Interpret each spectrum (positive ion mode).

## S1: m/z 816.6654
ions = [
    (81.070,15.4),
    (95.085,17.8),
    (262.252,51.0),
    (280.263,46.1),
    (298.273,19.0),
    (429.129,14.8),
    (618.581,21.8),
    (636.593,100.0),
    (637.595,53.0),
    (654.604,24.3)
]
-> Low-mass fragments fit 95.085 C7H11+, 81.070 C6H9+. It comes off at 6.2 min.

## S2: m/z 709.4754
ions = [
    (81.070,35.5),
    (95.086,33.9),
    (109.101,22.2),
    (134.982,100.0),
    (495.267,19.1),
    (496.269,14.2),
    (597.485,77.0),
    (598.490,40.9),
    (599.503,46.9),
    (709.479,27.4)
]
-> Likely formula C38H71O8P ([M+Na]+, ion C38H71NaO8P+). Class: Glycerophospholipids. It comes off at 6.1 min.
Chance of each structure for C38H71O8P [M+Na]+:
  CCCCCC=CCC=CCCCCCCCC(=O)OC(COC(=O)CCCCCCCCCCCCCCC)COP(=O)(O)OC (30%)
  CCCC=CCC=CCCCCCCCC(=O)OC(COC(=O)CCCCCCCCCCCCCCCCC)COP(=O)(O)OC (7%)
  something else (63%)
Peak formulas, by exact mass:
  81.070 = C6H9+
  95.086 = C7H11+
  109.101 = C8H13+
  134.982 = CH5NaO4P+
  598.490 = C37H67NaO4+•
  599.503 = C37H68NaO4+
  709.479 = C38H71NaO8P+ precursor

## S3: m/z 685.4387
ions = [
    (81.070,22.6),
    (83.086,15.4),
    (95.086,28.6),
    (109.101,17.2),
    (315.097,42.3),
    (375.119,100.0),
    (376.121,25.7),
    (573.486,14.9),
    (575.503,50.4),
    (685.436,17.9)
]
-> Ion formula probably C42H63NaO4P+. Another ion of the same compound would help confirm this. It comes off at 6.0 min.

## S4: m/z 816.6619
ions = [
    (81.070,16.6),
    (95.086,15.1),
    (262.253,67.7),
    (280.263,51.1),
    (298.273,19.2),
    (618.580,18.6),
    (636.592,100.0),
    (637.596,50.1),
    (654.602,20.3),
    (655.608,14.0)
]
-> Likely formula C46H89NO10 ([M+H]+, ion C46H90NO10+). It comes off at 6.3 min.
Peak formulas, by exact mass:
  81.070 = C6H9+
  95.086 = C7H11+
  262.253 = C18H32N+
  280.263 = C18H34NO+
  298.273 = C18H36NO2+
  618.580 = C40H76NO3+
  636.592 = C40H78NO4+
  637.596 = C44H77O2+
  654.602 = C40H80NO5+

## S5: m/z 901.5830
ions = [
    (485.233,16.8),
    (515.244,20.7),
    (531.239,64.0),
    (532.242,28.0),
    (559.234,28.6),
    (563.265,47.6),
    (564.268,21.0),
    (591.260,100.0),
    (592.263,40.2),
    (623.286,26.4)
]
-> Likely formula C56H76N4O6 ([M+H]+, ion C56H77N4O6+). It comes off at 6.4 min.
Chance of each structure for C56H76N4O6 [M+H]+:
  C=CC1=C(C)C2=NC1=CC1=NC(=CC3=C(C)C4=C(O)C(OC)(C(=O)OC)C(=C5NC(=C2)C(C)C5CCC(=O)OCC=C(C)CCCC(C)CCCC(C)CCCC(C)C)C4=N3)C(CC)=C1C (19%)
  something else (81%)
Peak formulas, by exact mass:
  531.239 = C33H31N4O3+
  559.234 = C34H31N4O4+
  563.265 = C34H35N4O4+
  591.260 = C35H35N4O5+
  623.286 = C36H39N4O6+

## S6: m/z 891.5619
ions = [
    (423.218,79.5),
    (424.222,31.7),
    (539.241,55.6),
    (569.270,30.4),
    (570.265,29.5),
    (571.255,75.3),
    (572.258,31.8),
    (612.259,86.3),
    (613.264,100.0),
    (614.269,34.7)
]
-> Unassigned. It comes off at 6.1 min.

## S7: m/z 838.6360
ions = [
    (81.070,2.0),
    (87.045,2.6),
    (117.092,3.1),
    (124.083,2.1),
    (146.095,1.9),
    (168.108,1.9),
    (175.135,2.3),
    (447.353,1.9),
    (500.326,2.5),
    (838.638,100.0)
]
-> Ion formula probably C46H89NNaO10+. Another ion of the same compound would help confirm this. It comes off at 6.3 min.

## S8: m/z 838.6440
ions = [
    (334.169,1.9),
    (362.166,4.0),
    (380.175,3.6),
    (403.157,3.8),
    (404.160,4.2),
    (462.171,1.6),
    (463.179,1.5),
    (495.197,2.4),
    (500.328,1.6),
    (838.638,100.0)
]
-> Ion formula probably C46H89NNaO10+. Another ion of the same compound would help confirm this. It comes off at 6.2 min.

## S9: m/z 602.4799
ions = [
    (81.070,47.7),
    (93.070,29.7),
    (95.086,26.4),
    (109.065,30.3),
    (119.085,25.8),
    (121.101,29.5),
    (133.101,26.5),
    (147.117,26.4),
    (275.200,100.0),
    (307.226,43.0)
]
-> Ion formula probably C37H64NO5+. Another ion of the same compound would help confirm this. It comes off at 6.4 min.
Peak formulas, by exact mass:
  81.070 = C6H9+
  93.070 = C7H9+
  95.086 = C7H11+
  109.065 = C7H9O+
  119.085 = C9H11+
  121.101 = C9H13+
  133.101 = C10H13+
  147.117 = C11H15+
  275.200 = C18H27O2+
  307.226 = C19H31O3+

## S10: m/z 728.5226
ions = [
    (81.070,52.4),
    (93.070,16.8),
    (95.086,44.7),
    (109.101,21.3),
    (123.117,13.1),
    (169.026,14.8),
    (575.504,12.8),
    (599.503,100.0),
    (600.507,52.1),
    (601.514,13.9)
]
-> [M+NH4]+ of C40H71O8P; probably CCCCCC=CCC=CCCCCCCCC(=O)OCC(COP(=O)(O)OC)OC(=O)CCCCCCCC=CCC=CCCCCC or a near isomer. It comes off at 6.0 min.
Chance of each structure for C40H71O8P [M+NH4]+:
  CCCCCC=CCC=CCCCCCCCC(=O)OCC(COP(=O)(O)OC)OC(=O)CCCCCCCC=CCC=CCCCCC (72%)
  CCC=CCC=CCC=CCCCCCCCCCC(=O)OC(COC(=O)CCCCCCCC=CCCCCCC)COP(=O)(O)OC (3%)
  something else (25%)
Peak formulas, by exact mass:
  81.070 = C6H9+
  93.070 = C7H9+
  95.086 = C7H11+
  109.101 = C8H13+
  123.117 = C9H15+
  169.026 = C4H10O5P+
  575.504 = C37H67O4+
  599.503 = C39H67O4+

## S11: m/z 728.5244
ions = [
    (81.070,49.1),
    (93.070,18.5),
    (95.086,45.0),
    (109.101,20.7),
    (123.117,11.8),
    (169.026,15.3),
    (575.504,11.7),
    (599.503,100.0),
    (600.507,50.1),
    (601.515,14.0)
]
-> Ion formula probably C40H75NO8P+. It comes off at 6.3 min.
Peak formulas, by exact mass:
  81.070 = C6H9+
  93.070 = C7H9+
  95.086 = C7H11+
  109.101 = C8H13+
  123.117 = C9H15+
  169.026 = C4H10O5P+
  575.504 = C37H67O4+
  599.503 = C39H67O4+
  600.507 = C35H71NO4P+

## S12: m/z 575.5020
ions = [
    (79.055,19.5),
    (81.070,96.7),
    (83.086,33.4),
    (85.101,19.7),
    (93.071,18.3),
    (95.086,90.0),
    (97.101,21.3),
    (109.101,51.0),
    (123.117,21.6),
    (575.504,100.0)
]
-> Low-mass fragments fit 123.117 C9H15+, 109.101 C8H13+, 97.101 C7H13+, 95.086 C7H11+, 93.071 C7H9+, 85.101 C6H13+, 83.086 C6H11+, 81.070 C6H9+, 79.055 C6H7+. It comes off at 6.2 min.

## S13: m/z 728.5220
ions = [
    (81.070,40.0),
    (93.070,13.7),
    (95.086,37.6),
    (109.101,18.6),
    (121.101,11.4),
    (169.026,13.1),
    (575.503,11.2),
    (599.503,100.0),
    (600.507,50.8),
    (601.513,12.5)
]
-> [M+NH4]+ of C40H71O8P; probably CCCCCC=CCC=CCCCCCCCC(=O)OCC(COP(=O)(O)OC)OC(=O)CCCCCCCC=CCC=CCCCCC or a near isomer. It comes off at 6.4 min.
Chance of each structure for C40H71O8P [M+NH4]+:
  CCCCCC=CCC=CCCCCCCCC(=O)OCC(COP(=O)(O)OC)OC(=O)CCCCCCCC=CCC=CCCCCC (72%)
  CCC=CCC=CCC=CCCCCCCCCCC(=O)OC(COC(=O)CCCCCCCC=CCCCCCC)COP(=O)(O)OC (3%)
  something else (25%)
Peak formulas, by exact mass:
  81.070 = C6H9+
  93.070 = C7H9+
  95.086 = C7H11+
  109.101 = C8H13+
  121.101 = C9H13+
  169.026 = C4H10O5P+
  575.503 = C37H67O4+
  599.503 = C39H67O4+

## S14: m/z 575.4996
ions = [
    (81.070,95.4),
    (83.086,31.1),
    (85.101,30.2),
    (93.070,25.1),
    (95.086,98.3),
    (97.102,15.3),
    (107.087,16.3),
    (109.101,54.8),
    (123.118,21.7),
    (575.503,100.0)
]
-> Low-mass fragments fit 109.101 C8H13+, 107.087 C8H11+, 97.102 C7H13+, 95.086 C7H11+, 93.070 C7H9+, 85.101 C6H13+, 83.086 C6H11+, 81.070 C6H9+. It comes off at 6.4 min.

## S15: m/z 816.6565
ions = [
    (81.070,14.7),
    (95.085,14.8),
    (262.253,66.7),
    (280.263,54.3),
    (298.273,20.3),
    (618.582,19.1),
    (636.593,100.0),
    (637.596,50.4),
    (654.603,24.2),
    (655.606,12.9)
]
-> Likely formula C46H89NO10 ([M+H]+, ion C46H90NO10+). It comes off at 6.0 min.
Peak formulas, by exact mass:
  81.070 = C6H9+
  95.085 = C7H11+
  262.253 = C18H32N+
  280.263 = C18H34NO+
  298.273 = C18H36NO2+
  618.582 = C40H76NO3+
  636.593 = C40H78NO4+
  637.596 = C44H77O2+
  654.603 = C40H80NO5+
  655.606 = C44H79O3+

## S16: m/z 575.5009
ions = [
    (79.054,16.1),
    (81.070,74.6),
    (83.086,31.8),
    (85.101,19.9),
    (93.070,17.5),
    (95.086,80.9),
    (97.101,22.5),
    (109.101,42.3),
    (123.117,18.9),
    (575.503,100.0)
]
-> Low-mass fragments fit 123.117 C9H15+, 109.101 C8H13+, 97.101 C7H13+, 95.086 C7H11+, 93.070 C7H9+, 85.101 C6H13+, 83.086 C6H11+, 81.070 C6H9+, 79.054 C6H7+. Ranked ion formulas (unconfirmed): C37H67O4+ (79% of fragment height). It comes off at 6.3 min.

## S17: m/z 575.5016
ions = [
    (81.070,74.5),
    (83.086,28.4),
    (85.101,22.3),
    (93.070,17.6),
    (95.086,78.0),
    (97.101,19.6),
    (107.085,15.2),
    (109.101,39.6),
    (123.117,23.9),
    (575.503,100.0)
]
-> Ranked ion formulas (unconfirmed): C37H67O4+ (86% of fragment height). Under C37H67O4+: fragment formulas: 123.117 C9H15+, 109.101 C8H13+, 107.085 C8H11+, 97.101 C7H13+, 95.086 C7H11+, 93.070 C7H9+, 85.101 C6H13+, 83.086 C6H11+, 81.070 C6H9+. It comes off at 6.1 min.

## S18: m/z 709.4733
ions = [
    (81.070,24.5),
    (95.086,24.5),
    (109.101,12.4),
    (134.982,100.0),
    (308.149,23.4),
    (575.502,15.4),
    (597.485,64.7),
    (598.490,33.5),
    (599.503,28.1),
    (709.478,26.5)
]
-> Likely formula C38H71O8P ([M+Na]+, ion C38H71NaO8P+). It comes off at 6.2 min.
Chance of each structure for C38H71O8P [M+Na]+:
  CCCCCC=CCC=CCCCCCCCC(=O)OC(COC(=O)CCCCCCCCCCCCCCC)COP(=O)(O)OC (30%)
  CCCC=CCC=CCCCCCCCC(=O)OC(COC(=O)CCCCCCCCCCCCCCCCC)COP(=O)(O)OC (7%)
  something else (63%)
Peak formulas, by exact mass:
  81.070 = C6H9+
  95.086 = C7H11+
  109.101 = C8H13+
  134.982 = CH5NaO4P+
  598.490 = C37H67NaO4+•
  599.503 = C37H68NaO4+
  709.478 = C38H71NaO8P+ precursor

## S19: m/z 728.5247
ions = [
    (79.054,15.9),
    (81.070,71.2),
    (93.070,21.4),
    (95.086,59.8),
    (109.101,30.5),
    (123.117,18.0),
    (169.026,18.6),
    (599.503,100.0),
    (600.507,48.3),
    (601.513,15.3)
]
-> [M+NH4]+ of C40H71O8P; probably CCCCCC=CCC=CCCCCCCCC(=O)OCC(COP(=O)(O)OC)OC(=O)CCCCCCCC=CCC=CCCCCC or a near isomer. It comes off at 6.2 min.
Chance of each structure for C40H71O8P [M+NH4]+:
  CCCCCC=CCC=CCCCCCCCC(=O)OCC(COP(=O)(O)OC)OC(=O)CCCCCCCC=CCC=CCCCCC (72%)
  CCC=CCC=CCC=CCCCCCCCCCC(=O)OC(COC(=O)CCCCCCCC=CCCCCCC)COP(=O)(O)OC (3%)
  something else (25%)
Peak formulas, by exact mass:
  79.054 = C6H7+
  81.070 = C6H9+
  93.070 = C7H9+
  95.086 = C7H11+
  109.101 = C8H13+
  123.117 = C9H15+
  169.026 = C4H10O5P+
  599.503 = C39H67O4+

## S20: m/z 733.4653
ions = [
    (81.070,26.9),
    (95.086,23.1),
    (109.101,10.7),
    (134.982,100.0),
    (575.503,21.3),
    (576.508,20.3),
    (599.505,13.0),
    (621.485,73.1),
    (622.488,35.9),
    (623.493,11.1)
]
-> Low-mass fragments fit 109.101 C8H13+, 95.086 C7H11+, 81.070 C6H9+. It comes off at 6.3 min.

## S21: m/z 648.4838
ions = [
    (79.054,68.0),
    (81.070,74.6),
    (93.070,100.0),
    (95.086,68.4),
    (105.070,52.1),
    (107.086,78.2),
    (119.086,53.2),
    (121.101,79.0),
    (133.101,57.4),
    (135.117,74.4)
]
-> Ranked ion formulas (unconfirmed): C38H66NO7+ (100% of fragment height). Under C38H66NO7+: main product ions: 135.117 C10H15+, 133.101 C10H13+, 121.101 C9H13+, 119.086 C9H11+, 107.086 C8H11+, 105.070 C8H9+, 95.086 C7H11+, 93.070 C7H9+, 81.070 C6H9+, 79.054 C6H7+. It comes off at 6.0 min.

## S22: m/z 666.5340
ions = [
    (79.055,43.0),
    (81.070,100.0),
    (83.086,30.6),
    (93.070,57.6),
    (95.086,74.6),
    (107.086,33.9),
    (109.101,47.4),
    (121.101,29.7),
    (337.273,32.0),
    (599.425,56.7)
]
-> Ion formula probably C39H72NO7+. It comes off at 6.3 min.
Peak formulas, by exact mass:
  79.055 = C6H7+
  81.070 = C6H9+
  83.086 = C6H11+
  93.070 = C7H9+
  95.086 = C7H11+
  107.086 = C8H11+
  109.101 = C8H13+
  121.101 = C9H13+
  337.273 = C21H37O3+

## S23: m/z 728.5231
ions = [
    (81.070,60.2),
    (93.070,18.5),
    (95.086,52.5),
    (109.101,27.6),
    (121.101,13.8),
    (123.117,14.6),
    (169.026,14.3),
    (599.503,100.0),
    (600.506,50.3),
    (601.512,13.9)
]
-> [M+NH4]+ of C40H71O8P; probably CCCCCC=CCC=CCCCCCCCC(=O)OCC(COP(=O)(O)OC)OC(=O)CCCCCCCC=CCC=CCCCCC or a near isomer. It comes off at 6.1 min.
Chance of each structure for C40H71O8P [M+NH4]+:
  CCCCCC=CCC=CCCCCCCCC(=O)OCC(COP(=O)(O)OC)OC(=O)CCCCCCCC=CCC=CCCCCC (72%)
  CCC=CCC=CCC=CCCCCCCCCCC(=O)OC(COC(=O)CCCCCCCC=CCCCCCC)COP(=O)(O)OC (3%)
  something else (25%)
Peak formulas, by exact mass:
  81.070 = C6H9+
  93.070 = C7H9+
  95.086 = C7H11+
  109.101 = C8H13+
  121.101 = C9H13+
  123.117 = C9H15+
  169.026 = C4H10O5P+
  599.503 = C39H67O4+

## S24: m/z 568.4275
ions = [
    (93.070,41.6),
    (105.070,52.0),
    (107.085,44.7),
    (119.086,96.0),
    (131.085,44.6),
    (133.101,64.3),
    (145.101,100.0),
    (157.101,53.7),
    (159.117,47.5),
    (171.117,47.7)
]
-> Low-mass fragments fit 171.117 C13H15+, 159.117 C12H15+, 157.101 C12H13+, 145.101 C11H13+, 133.101 C10H13+, 131.085 C10H11+, 119.086 C9H11+, 107.085 C8H11+, 105.070 C8H9+, 93.070 C7H9+. Ranked ion formulas (unconfirmed): C36H59NO2P+ (100% of fragment height). It comes off at 6.0 min.

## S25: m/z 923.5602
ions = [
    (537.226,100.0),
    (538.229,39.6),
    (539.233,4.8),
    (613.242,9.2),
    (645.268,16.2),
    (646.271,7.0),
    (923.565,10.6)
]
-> Ion formula probably C56H76N4NaO6+. Another ion of the same compound would help confirm this. It comes off at 6.3 min.
Peak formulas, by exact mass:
  613.242 = C35H34N4NaO5+
  923.565 = C56H76N4NaO6+ precursor

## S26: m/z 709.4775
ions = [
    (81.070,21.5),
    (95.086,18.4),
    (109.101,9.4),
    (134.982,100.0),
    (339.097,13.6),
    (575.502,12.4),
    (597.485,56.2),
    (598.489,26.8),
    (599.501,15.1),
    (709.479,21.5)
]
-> Likely formula C38H71O8P ([M+Na]+, ion C38H71NaO8P+). It comes off at 6.3 min.
Chance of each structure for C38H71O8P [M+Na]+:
  CCCCCC=CCC=CCCCCCCCC(=O)OC(COC(=O)CCCCCCCCCCCCCCC)COP(=O)(O)OC (18%)
  CCCCCCC=CCC=CCCCCCCCC(=O)OC(COC(=O)CCCCCCCCCCCCCC)COP(=O)(O)OC (4%)
  CCCCC=CCC=CCCCCCCCC(=O)OC(COC(=O)CCCCCCCCCCCCCCCC)COP(=O)(O)OC (3%)
  CCCCCC=CCC=CCCCCCCCCCC(=O)OC(COC(=O)CCCCCCCCCCCCC)COP(=O)(O)OC (3%)
  CCCCCC=CCC=CCCCCCCCC(=O)OCC(COP(=O)(O)OC)OC(=O)CCCCCCCCCCCCCCC (in silico) (3%)
  something else (69%)
Peak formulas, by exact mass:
  81.070 = C6H9+
  95.086 = C7H11+
  109.101 = C8H13+
  134.982 = CH5NaO4P+
  599.501 = C37H68NaO4+
  709.479 = C38H71NaO8P+ precursor

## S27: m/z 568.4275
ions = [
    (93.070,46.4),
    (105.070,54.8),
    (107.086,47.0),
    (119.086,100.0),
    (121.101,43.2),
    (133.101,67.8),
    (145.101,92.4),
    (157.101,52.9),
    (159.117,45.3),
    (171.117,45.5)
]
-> Low-mass fragments fit 171.117 C13H15+, 159.117 C12H15+, 157.101 C12H13+, 145.101 C11H13+, 133.101 C10H13+, 121.101 C9H13+, 119.086 C9H11+, 107.086 C8H11+, 105.070 C8H9+, 93.070 C7H9+. Ranked ion formulas (unconfirmed): C36H59NO2P+ (100% of fragment height). It comes off at 6.1 min.

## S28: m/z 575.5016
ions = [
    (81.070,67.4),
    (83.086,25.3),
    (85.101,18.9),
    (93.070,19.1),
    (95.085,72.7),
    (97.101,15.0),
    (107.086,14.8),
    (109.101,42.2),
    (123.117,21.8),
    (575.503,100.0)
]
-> Low-mass fragments fit 123.117 C9H15+, 109.101 C8H13+, 107.086 C8H11+, 97.101 C7H13+, 95.085 C7H11+, 93.070 C7H9+, 85.101 C6H13+, 83.086 C6H11+, 81.070 C6H9+. It comes off at 6.0 min.

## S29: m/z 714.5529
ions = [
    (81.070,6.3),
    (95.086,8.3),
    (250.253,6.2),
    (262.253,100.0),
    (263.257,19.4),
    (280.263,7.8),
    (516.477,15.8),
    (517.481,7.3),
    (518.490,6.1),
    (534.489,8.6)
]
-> Tentatively the lipid HexCer 34:2;O3 (C40H75NO9, [M+H]+). It comes off at 6.4 min.
Peak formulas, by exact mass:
  81.070 = C6H9+
  95.086 = C7H11+
  250.253 = C17H32N+
  262.253 = C18H32N+
  280.263 = C18H34NO+
  516.477 = C34H62NO2+
  518.490 = C34H64NO2+
  534.489 = C34H64NO3+

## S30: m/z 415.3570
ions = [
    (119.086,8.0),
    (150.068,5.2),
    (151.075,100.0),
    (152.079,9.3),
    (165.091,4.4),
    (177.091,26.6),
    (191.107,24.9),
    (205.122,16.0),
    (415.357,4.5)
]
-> Ion formula probably C28H47O2+. Class: Prenol lipids. It comes off at 6.3 min.
Chance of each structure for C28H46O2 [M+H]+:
  CC(C)=CCCC(C)CCCC(C)CCCC1(C)CCc2cc(O)c(C)c(C)c2O1 (28%)
  CC(C)=CCCC(C)CCCC(C)CCCC1(C)CCc2c(C)c(O)cc(C)c2O1 (13%)
  something else (59%)
Peak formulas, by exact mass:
  119.086 = C9H11+
  151.075 = C9H11O2+
  165.091 = C10H13O2+
  177.091 = C11H13O2+
  191.107 = C12H15O2+
  205.122 = C13H17O2+
  415.357 = C28H47O2+ precursor

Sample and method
Organism or sample type: Zea mays
MS platform: Q-Exactive
Preparation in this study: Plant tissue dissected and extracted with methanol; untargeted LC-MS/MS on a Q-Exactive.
Run details: treatment: untreated control; material: corn plant tissue; extract: methanol
Dataset: Corn-Bacillus Interaction V
